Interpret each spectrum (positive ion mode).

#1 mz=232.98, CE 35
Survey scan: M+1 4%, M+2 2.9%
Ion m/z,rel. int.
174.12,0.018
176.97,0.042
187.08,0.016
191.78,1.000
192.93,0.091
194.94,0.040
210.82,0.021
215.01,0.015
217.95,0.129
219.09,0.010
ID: Likely inorganic or metal-containing ion. RT = 271 s

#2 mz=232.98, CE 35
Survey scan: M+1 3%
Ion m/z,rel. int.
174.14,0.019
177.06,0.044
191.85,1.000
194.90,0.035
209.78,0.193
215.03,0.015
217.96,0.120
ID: Likely inorganic or metal-containing ion. RT = 286 s

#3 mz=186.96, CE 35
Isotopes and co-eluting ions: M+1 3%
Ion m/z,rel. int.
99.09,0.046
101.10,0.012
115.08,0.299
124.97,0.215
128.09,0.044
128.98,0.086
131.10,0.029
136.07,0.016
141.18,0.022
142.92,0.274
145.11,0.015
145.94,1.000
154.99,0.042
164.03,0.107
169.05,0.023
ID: Likely inorganic or metal-containing ion. A better scan would help confirm this. RT = 287 s

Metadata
Listed for the study as a whole: Physcomitrium patens, blank sample
Instrument: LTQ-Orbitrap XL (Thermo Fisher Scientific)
Sample metadata: strain: Gransden; tissue: gametophore; organism: Physcomitrium patens; treatment: 18O treatment
Data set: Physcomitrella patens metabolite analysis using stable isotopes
